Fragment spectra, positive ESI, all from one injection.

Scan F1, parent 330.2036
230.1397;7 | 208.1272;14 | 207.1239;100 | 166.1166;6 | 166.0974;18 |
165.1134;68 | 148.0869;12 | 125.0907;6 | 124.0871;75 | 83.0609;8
Fragments with one fitting formula: 166.0974 C8H12N3O+, 124.0871 C6H10N3+, 83.0609 C4H7N2+. It comes off at 466 s.

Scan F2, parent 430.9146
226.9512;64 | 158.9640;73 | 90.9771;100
Reads as salt cluster ion (C6H6O12Na7+). It comes off at 465 s.

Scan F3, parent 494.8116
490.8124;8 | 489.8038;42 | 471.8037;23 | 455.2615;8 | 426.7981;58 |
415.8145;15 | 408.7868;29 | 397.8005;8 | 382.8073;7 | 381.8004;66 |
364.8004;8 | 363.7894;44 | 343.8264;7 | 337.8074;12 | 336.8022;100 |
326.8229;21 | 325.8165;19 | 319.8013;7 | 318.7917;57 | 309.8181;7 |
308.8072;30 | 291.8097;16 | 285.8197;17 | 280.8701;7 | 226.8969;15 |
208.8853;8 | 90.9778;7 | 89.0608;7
Reads as inorganic or metal-containing ion. It comes off at 463 s.

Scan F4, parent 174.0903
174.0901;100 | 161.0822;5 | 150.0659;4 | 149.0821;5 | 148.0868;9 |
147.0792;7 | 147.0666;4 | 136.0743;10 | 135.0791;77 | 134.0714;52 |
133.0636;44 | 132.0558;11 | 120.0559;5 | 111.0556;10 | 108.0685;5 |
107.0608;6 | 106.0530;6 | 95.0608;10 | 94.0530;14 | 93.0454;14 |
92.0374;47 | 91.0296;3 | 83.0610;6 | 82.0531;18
Fragments with one fitting formula: 161.0822 C8H9N4+, 147.0666 C7H7N4+, 134.0714 C7H8N3+, 132.0558 C7H6N3+, 120.0559 C6H6N3+, 107.0608 C6H7N2+. It comes off at 462 s.

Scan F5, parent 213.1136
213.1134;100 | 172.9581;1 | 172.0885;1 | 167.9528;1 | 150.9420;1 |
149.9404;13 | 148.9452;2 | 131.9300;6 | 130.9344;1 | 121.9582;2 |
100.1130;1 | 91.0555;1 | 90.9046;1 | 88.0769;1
Reads as inorganic or metal-containing ion. It comes off at 468 s.

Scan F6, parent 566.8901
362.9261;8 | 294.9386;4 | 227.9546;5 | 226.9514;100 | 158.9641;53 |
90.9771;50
Reads as inorganic or metal-containing ion. It comes off at 466 s.

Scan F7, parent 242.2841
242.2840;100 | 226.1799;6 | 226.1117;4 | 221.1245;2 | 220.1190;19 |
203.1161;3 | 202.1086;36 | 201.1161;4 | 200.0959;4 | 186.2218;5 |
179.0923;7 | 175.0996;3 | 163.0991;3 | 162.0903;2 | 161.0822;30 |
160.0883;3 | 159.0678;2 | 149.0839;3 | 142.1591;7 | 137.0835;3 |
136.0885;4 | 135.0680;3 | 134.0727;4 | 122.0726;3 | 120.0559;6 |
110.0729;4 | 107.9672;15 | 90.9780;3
Tentative composition C16H36N+. It comes off at 457 s.

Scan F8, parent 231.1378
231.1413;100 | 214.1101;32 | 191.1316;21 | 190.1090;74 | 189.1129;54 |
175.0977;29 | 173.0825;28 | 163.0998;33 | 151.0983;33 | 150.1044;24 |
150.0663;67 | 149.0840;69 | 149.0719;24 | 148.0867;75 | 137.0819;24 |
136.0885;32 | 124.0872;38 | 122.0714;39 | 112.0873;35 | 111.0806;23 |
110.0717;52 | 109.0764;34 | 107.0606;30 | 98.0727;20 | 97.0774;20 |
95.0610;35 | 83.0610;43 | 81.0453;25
Fragments with one fitting formula: 124.0872 C6H10N3+, 112.0873 C5H10N3+, 111.0806 C7H11O+, 110.0717 C5H8N3+, 109.0764 C6H9N2+, 95.0610 C5H7N2+, 83.0610 C4H7N2+, 81.0453 C4H5N2+. Often a marker: 110.0717 (histidine immonium); isomers are possible. It comes off at 458 s.

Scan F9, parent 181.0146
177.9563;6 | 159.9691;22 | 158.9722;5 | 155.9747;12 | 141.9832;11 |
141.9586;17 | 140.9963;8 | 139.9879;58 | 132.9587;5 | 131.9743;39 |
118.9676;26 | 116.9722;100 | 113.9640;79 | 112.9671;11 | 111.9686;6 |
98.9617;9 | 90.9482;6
Reads as inorganic or metal-containing ion. It comes off at 468 s.

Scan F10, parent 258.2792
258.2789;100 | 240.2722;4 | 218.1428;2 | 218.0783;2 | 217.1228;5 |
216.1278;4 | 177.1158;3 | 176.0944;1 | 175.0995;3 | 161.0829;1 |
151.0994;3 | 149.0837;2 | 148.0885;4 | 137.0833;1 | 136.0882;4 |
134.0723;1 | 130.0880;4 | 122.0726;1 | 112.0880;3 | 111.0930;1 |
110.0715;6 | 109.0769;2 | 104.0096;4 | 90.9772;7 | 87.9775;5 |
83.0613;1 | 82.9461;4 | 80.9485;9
Reads as inorganic or metal-containing ion. A better scan would help confirm this. It comes off at 464 s.

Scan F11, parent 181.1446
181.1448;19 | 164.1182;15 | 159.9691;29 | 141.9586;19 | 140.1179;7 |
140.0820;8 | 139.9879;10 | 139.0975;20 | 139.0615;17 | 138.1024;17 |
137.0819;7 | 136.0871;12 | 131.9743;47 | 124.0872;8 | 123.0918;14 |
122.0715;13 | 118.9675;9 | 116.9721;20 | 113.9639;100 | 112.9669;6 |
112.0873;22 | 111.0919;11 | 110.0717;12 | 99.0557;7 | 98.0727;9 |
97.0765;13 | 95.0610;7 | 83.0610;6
Tentative composition C9H17N4+. The call may need more than this one scan. Some main peaks are unassigned, so the spectrum may be mixed. It comes off at 456 s.

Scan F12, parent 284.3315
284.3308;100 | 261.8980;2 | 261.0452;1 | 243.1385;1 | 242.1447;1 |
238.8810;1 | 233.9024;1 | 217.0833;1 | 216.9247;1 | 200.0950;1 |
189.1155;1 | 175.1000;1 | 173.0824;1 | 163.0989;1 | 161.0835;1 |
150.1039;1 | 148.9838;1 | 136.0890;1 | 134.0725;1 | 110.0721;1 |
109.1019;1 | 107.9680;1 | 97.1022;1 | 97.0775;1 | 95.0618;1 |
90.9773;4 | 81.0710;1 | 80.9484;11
Ion formula C19H42N+; adduct and structure open. A better scan would help confirm this. It comes off at 462 s.

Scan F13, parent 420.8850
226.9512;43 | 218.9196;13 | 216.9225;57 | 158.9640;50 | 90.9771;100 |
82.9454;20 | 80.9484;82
Reads as inorganic or metal-containing ion. It comes off at 467 s.

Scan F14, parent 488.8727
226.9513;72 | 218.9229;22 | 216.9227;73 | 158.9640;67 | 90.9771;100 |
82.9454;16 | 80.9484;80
Reads as inorganic or metal-containing ion. It comes off at 467 s.

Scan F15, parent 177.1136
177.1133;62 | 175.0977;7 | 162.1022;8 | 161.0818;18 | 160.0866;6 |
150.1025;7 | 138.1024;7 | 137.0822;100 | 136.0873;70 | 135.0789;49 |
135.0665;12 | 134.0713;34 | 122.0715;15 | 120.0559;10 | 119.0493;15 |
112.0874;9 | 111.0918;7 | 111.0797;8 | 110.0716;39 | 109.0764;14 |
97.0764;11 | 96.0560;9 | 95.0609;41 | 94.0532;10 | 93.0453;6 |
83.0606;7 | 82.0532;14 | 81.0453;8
Ion formula C9H13N4+; adduct and structure open. A better scan would help confirm this. It comes off at 463 s.
Peak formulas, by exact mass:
  81.0453: C4H5N2+ (C5H8N2 lost)
  83.0606: C4H7N2+ (C5H6N2 lost)
  93.0453: C5H5N2+ (C4H8N2 lost)
  94.0532: C5H6N2+•
  95.0609: C5H7N2+ (C4H6N2 lost)
  96.0560: C4H6N3+ (C5H7N lost)
  97.0764: C5H9N2+ (C4H4N2 lost)
  109.0764: C6H9N2+ (C3H4N2 lost)
  110.0716: C5H8N3+ (C4H5N lost)
  111.0918: C6H11N2+ (C3H2N2 lost)
  112.0874: C5H10N3+ (C4H3N lost)
  120.0559: C6H6N3+ (C3H7N lost)
  122.0715: C6H8N3+ (C3H5N lost)
  134.0713: C7H8N3+ (C2H5N lost)
  135.0665: C6H7N4+ (C3H6 lost)
  135.0789: C7H9N3+•
  136.0873: C7H10N3+ (C2H3N lost)
  137.0822: C6H9N4+ (C3H4 lost)
  138.1024: C7H12N3+ (C2HN lost)
  150.1025: C8H12N3+ (HCN lost)
  160.0866: C9H10N3+ (NH3 lost)
  161.0818: C8H9N4+ (CH4 lost)
  177.1133: C9H13N4+ (precursor)

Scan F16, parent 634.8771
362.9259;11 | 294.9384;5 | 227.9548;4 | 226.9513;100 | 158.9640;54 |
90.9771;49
Reads as inorganic or metal-containing ion. It comes off at 466 s.

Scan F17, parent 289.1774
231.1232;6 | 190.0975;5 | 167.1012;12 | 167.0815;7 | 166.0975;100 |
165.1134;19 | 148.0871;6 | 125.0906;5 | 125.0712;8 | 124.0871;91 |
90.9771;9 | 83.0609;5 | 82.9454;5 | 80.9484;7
Tentative composition C14H21N6O+. Another ion of the same compound would help confirm this. It comes off at 467 s.
Peak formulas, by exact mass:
  83.0609: C4H7N2+
  124.0871: C6H10N3+ (C8H11N3O lost)
  125.0712: C6H9N2O+ (C8H12N4 lost)
  148.0871: C8H10N3+ (C6H11N3O lost)
  165.1134: C8H13N4+ (C6H8N2O lost)
  166.0975: C8H12N3O+ (C6H9N3 lost)
  190.0975: C10H12N3O+ (C4H9N3 lost)

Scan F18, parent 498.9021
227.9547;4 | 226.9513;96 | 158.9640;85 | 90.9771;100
Reads as salt cluster ion (C7H3O10F6Na6+). It comes off at 465 s.

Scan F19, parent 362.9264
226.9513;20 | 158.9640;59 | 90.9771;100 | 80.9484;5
Reads as salt cluster ion (C5H5O10Na6+). It comes off at 467 s.

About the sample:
Listed for the study as a whole: Homo sapiens, environmental samples
Acquired on: Orbitrap (Q-Exactive)
Study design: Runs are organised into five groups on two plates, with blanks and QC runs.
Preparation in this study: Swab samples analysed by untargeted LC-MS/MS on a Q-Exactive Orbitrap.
Run details: material: swab
